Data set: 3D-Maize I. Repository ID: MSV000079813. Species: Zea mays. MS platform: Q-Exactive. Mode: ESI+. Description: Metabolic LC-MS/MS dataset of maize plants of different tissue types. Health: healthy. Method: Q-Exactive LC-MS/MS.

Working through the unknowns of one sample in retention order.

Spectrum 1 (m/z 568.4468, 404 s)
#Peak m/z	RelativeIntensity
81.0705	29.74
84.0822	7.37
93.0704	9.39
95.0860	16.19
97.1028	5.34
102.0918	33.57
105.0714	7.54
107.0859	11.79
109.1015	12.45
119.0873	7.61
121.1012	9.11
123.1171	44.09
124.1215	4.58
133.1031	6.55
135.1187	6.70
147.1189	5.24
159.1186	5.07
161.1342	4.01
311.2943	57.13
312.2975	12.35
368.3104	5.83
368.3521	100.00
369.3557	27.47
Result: Fragments with one fitting formula: 121.1012 C9H13+, 109.1015 C8H13+, 107.0859 C8H11+, 102.0918 C5H12NO+, 95.0860 C7H11+, 93.0704 C7H9+, 81.0705 C6H9+.

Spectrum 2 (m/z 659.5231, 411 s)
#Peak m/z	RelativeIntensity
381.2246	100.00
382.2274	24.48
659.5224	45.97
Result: Ranked ion formulas (unconfirmed): C39H72NaO6+ (67% of fragment height).

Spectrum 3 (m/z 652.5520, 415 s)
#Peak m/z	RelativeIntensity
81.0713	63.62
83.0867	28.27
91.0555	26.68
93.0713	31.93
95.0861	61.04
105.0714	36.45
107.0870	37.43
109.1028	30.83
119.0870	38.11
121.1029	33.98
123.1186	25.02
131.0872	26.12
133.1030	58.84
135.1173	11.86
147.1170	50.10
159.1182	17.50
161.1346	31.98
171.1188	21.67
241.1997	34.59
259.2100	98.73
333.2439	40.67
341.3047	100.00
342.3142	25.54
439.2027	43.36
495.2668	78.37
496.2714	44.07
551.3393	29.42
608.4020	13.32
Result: Best ion formula, uncertain: C39H74NO6+. This ion alone may not settle the call. Much of the strong signal is not assigned to this ion.

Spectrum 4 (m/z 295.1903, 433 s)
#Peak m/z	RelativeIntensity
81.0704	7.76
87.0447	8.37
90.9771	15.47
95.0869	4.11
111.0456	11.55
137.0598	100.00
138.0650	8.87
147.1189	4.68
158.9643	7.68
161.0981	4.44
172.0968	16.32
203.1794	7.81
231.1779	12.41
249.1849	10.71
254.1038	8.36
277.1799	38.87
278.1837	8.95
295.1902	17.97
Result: Best ion formula, uncertain: C17H27O4+. This ion alone may not settle the call.
Peak formulas, by exact mass: 81.0704 = C6H9+ | 87.0447 = C4H7O2+ | 137.0598 = C8H9O2+ | 203.1794 = C15H23+ | 249.1849 = C16H25O2+ | 277.1799 = C17H25O3+ | 295.1902 = C17H27O4+ precursor

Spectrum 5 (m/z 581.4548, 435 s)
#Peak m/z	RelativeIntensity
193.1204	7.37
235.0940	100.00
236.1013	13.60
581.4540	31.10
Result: Best ion formula, uncertain: C36H62NaO4+. This scan alone may not settle the call.
Peak formulas, by exact mass: 193.1204 = C10H18NaO2+ | 235.0940 = C11H16NaO4+ | 581.4540 = C36H62NaO4+ precursor
Candidates for C36H62O4 [M+Na]+, with the chance of each: FAHFA 18:2/18:2, CCCCCC=CCC=CCCCCCCCC(=O)OC(C=CCC=CCCCCC)CCCCCCC(=O)O: 17% | Ricinoleic acid-C18:3, CCCCCC=CCC=CCC=CCCCCC(=O)OC(CC=CCCCCCCCC(=O)O)CCCCCC: 12% | CCCCCC=CCC=CCCCCCCCC(=O)OC(C=CC=CCCCCCCCC(=O)O)CCCCC: 7% | CCCCCC=CCC=CCCCCCCCC(=O)OC(CC=CCC=CCCCCCCCC(=O)O)CCC: 3% | CCCCCC=CC=CC(CCCCCCCC(=O)O)OC(=O)CCCCCCCC=CCC=CCCCCC: 3% | something else: 58%

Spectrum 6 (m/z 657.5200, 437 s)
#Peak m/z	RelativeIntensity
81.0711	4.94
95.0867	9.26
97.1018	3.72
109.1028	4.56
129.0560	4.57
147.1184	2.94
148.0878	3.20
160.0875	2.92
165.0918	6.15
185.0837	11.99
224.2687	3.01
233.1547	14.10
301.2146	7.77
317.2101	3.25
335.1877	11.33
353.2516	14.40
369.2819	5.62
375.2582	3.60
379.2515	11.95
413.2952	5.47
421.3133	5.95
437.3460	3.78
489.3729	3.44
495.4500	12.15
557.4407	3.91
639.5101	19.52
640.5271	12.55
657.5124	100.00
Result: Neutral losses: H2O to 639.5101. Fragments with one fitting formula: 160.0875 C9H10N3+, 97.1018 C7H13+.

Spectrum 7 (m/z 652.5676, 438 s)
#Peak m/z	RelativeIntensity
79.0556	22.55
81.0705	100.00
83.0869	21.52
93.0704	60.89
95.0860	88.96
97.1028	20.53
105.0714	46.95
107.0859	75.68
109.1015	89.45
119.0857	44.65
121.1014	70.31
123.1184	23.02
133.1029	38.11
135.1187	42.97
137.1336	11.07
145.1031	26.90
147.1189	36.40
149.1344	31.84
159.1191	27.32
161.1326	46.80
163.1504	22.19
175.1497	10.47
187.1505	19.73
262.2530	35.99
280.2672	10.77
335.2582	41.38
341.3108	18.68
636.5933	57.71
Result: Best ion formula, uncertain: C43H74NO3+.
Peak formulas, by exact mass: 81.0705 = C6H9+ | 93.0704 = C7H9+ | 95.0860 = C7H11+ | 107.0859 = C8H11+ | 109.1015 = C8H13+ | 119.0857 = C9H11+ | 121.1014 = C9H13+ | 137.1336 = C10H17+ | 161.1326 = C12H17+ | 262.2530 = C18H32N+ | 335.2582 = C21H35O3+

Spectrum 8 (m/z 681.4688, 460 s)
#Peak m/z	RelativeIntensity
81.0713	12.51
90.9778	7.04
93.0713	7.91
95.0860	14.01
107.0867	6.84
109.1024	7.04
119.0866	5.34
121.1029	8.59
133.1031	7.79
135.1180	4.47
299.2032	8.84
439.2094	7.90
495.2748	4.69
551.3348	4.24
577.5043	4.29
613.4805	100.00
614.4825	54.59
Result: Fragments with one fitting formula: 119.0866 C9H11+, 95.0860 C7H11+.
